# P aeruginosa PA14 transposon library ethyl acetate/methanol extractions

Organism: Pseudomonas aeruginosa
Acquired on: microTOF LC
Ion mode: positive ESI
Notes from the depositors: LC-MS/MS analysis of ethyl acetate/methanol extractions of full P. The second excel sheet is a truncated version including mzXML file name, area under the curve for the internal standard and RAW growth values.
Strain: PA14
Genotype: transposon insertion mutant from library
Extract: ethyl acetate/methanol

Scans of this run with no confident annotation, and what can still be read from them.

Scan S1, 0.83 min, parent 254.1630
strong (>30%): 195.1131 [C10H15N2O2+ (CH5N3 lost)]
medium (5-30%): 98.0608 [C5H8NO+] 122.0974 [C8H12N+] 125.0718 [C6H9N2O+] 154.0710 [C5H8N5O+] 167.1161 194.1317 196.1166
weak (<5%): 168.1203 213.0347
Assignment: Best ion formula, uncertain: C11H20N5O2+. A better scan would help confirm this.
Possible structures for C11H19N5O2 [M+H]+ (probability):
0.20 Verpacamide A, NC(N)=NCCCC1NC(=O)C2CCCN2C1=O
0.80 not listed

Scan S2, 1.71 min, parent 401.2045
strong (>30%): 302.1340 [C12H20N3O6+ (C5H9NO lost)]
medium (5-30%): 70.0669 [C4H8N+] 110.0706 [C5H8N3+] 127.0890 144.0780 146.0662 169.1486 183.1138 [C9H15N2O2+] 205.0813 [C7H13N2O5+] 303.1392
Assignment: Ion C17H29N4O7+, likely [M+H]+ of C17H28N4O7; structure open. Class: Polypeptides. A better scan would help confirm this.
Possible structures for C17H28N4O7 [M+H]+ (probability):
0.18 CC(C)C(N)C(=O)N1CCCC1C(=O)NCC(=O)NC(CCC(=O)O)C(=O)O (in silico)
0.82 not listed

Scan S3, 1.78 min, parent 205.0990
strong (>30%): 115.0546 [C9H7+ (C2H6N2O2 lost)] 118.0656 [C8H8N+ from *c1c[nH]c2ccccc12] 142.0644 [C10H8N+ (CH5NO2 lost)] 143.0729 144.0808 [C10H10N+ (CH3NO2 lost)] 146.0600 [C9H8NO+ (C2H5NO lost)]
medium (5-30%): 117.0595 145.0828 159.0910 [C10H11N2+ tryptophan immonium] 170.0605 [C11H8NO+ (H2O + NH3 lost)]
Assignment: [M+H]+ of C11H12N2O2, probably Tryptophan, NC(Cc1c[nH]c2ccccc12)C(=O)O. Class: Indoles and derivatives.
Possible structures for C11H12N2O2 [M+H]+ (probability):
0.71 Tryptophan, NC(Cc1c[nH]c2ccccc12)C(=O)O
0.29 not listed

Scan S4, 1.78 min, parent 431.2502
strong (>30%): 188.0710 [C11H10NO2+] 217.1171 [C9H17N2O4+]
medium (5-30%): 86.0975 [C5H12N+] 146.0593 [C9H8NO+] 159.0930 [C10H11N2+] 183.1141 [C9H15N2O2+] 187.1434 [C9H19N2O2+] 197.1235 [C5H17N4O4+] 215.1296 218.1230
Assignment: Ion C19H35N4O7+, likely [M+H]+ of C19H34N4O7; structure open. Class: Polypeptides. A better scan would help confirm this.

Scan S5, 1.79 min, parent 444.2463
strong (>30%): 140.0690 215.1395 [C10H19N2O3+] 230.1136 [C9H16N3O4+] 244.1301 [C10H18N3O4+]
medium (5-30%): 70.0658 [C4H8N+] 86.0977 [C5H12N+] 184.1039 185.0898 185.1662 [C10H21N2O+] 213.0896
Assignment: Ion C19H34N5O7+, likely [M+H]+ of C19H33N5O7; structure open.
Possible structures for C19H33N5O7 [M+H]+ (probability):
0.14 CC(C)C(NC(=O)C1CCCN1C(=O)C(NC(=O)C(N)CCC(N)=O)C(C)O)C(=O)O (in silico)
0.03 CC(C)C(NC(=O)C1CCCN1C(=O)C(CCC(N)=O)NC(=O)C(N)C(C)O)C(=O)O (in silico)
0.83 not listed

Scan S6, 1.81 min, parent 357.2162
strong (>30%): 147.0746 [C5H11N2O3+] 244.1300 [C10H18N3O4+]
medium (5-30%): 72.0779 84.0438 [C4H6NO+] 86.0967 [C5H12N+] 148.0648 183.1455 211.1274 [C7H19N2O5+] 227.1058 245.1306
Assignment: Ion C16H29N4O5+, likely [M+H]+ of C16H28N4O5; structure open. A better scan would help confirm this.
Possible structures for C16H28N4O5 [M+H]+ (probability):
0.10 Ile-Pro-Gln, CCC(C)C(N)C(=O)N1CCCC1C(=O)NC(CCC(N)=O)C(=O)O
0.07 Leu-Pro-Gln, CC(C)CC(N)C(=O)N1CCCC1C(=O)NC(CCC(N)=O)C(=O)O
0.83 not listed

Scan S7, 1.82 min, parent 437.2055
strong (>30%): 136.0763 [C8H10NO+] 203.1016 [C8H15N2O4+] 207.1122 [C11H15N2O2+]
medium (5-30%): 70.0642 [C4H8N+] 137.0811 144.0935 188.0720 [C11H10NO2+] 204.1030 230.1156 233.1361 [C11H21O5+]
Assignment: Ion C20H29N4O7+, likely [M+H]+ of C20H28N4O7; structure open. Class: Polypeptides. A better scan would help confirm this.
Possible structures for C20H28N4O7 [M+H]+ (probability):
0.08 CC(NC(=O)C(N)Cc1ccc(O)cc1)C(=O)N1CCCC1C(=O)NC(CO)C(=O)O (in silico)
0.05 CC(N)C(=O)NC(Cc1ccc(O)cc1)C(=O)N1CCCC1C(=O)NC(CO)C(=O)O (in silico)
0.87 not listed

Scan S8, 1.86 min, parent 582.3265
strong (>30%): 129.1048 215.1377 [C10H19N2O3+] 240.1294 [C6H18N5O5+] 343.2349 582.3295 [precursor]
medium (5-30%): 84.0859 222.1127 [C12H16NO3+] 351.1699 [C16H23N4O5+] 368.1940 [C16H26N5O5+] 465.2461
Assignment: Ion C26H44N7O8+, likely [M+H]+ of C26H43N7O8; structure open. Class: Polypeptides. A better scan would help confirm this.

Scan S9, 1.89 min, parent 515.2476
strong (>30%): 186.1239 [C8H16N3O2+] 302.1354
medium (5-30%): 129.0969 141.1024 [C7H13N2O+] 173.1004 214.0413 231.1065 243.1384 244.1290 [C10H18N3O4+] 303.1371
Assignment: Ion C21H35N6O9+, likely [M+H]+ of C21H34N6O9; structure open. Class: Carboxylic acids and derivatives. A better scan would help confirm this.
Possible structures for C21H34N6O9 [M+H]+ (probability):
0.19 CC(C)C(NC(=O)C(N)CC(N)=O)C(=O)N1CCCC1C(=O)NCC(=O)NC(CCC(=O)O)C(=O)O (in silico)
0.81 not listed

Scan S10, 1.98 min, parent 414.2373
strong (>30%): 147.0762 [C5H11N2O3+] 213.1219 244.1284 [C10H18N3O4+]
medium (5-30%): 70.0651 [C4H8N+] 86.0973 [C5H12N+] 130.0466 143.1185 [C7H15N2O+] 171.1492 [C9H19N2O+] 227.1005 245.1285
Assignment: Ion C18H32N5O6+, likely [M+H]+ of C18H31N5O6; structure open. A better scan would help confirm this.

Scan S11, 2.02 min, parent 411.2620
strong (>30%): 213.1239 [C10H17N2O3+]
medium (5-30%): 70.0652 [C4H8N+] 116.0713 [C5H10NO2+] 171.1505 [C9H19N2O+] 214.1283
weak (<5%): 72.0827 143.1194 197.1290 199.1406 244.1252
Assignment: [M+H]+ of C20H34N4O5; probably CC(C)C(N)C(=O)NC(C(=O)N1CCCC1C(=O)N1CCCC1C(=O)O)C(C)C or a near isomer. Class: Polypeptides.
Possible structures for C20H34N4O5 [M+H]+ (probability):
0.77 CC(C)C(N)C(=O)NC(C(=O)N1CCCC1C(=O)N1CCCC1C(=O)O)C(C)C
0.23 not listed

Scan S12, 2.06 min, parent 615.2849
strong (>30%): 247.1102
medium (5-30%): 84.0821 [C5H10N+] 129.1010 181.1035 209.0929 240.1322 248.1131 351.1697 369.1717 615.2859 [precursor]
Assignment: Ion C26H43N6O9S+, likely [M+H]+ of C26H42N6O9S; structure open. Class: Polypeptides. A better scan would help confirm this.
Possible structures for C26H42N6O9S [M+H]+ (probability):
0.19 CSCCC(NC(=O)C1CCCN1C(=O)C(CCC(=O)O)NC(=O)C(CCCCN)NC(=O)C1CCC(=O)N1)C(=O)O (in silico)
0.81 not listed

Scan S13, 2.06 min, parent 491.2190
strong (>30%): 120.0830 [C5H14NS+] 182.0433 217.1381 [C10H21N2OS+] 229.1576 [C16H21O+] 243.1384 244.1290 [C10H18N3O4+] 245.1327 341.1765
medium (5-30%): 227.1100 342.1798
Assignment: Ion C20H35N4O8S+, likely [M+H]+ of C20H34N4O8S; structure open. A better scan would help confirm this.

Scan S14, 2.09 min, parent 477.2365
strong (>30%): 214.0525 [C9H12NO3S+] 229.1535 [C11H21N2O3+]
medium (5-30%): 150.0570 151.0652 157.0949 215.0590 230.1640 [C14H20N3+] 237.1196 [C7H17N4O5+] 249.0878 378.1295 [C14H24N3O7S+ (C6H13N lost)]
Assignment: Ion C20H37N4O7S+, likely [M+H]+ of C20H36N4O7S; structure open. A better scan would help confirm this.
Possible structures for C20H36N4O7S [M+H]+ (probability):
0.07 CCC(C)C(NC(=O)C1CCCN1C(=O)C(CCS(C)=O)NC(=O)C(N)C(C)O)C(=O)O (in silico)
0.03 CC(C)CC(NC(=O)C1CCCN1C(=O)C(CCS(C)=O)NC(=O)C(N)C(C)O)C(=O)O (in silico)
0.90 not listed

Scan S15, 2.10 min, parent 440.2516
strong (>30%): 167.0837 [C13H11+] 196.0626 212.1053 213.0968 [C8H13N4O3+]
medium (5-30%): 116.0775 183.1470 211.1466 229.1555 [C11H21N2O3+] 230.1129 [C9H16N3O4+] 327.1648 [C14H23N4O5+]
Assignment: Ion C20H34N5O6+, likely [M+H]+ of C20H33N5O6; structure open. A better scan would help confirm this.
Possible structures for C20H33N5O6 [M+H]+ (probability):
0.06 CCC(C)C(N)C(=O)N1CCCC1C(=O)NC(CC(N)=O)C(=O)N1CCCC1C(=O)O (in silico)
0.05 CC(C)CC(N)C(=O)N1CCCC1C(=O)NC(CC(N)=O)C(=O)N1CCCC1C(=O)O (in silico)
0.89 not listed
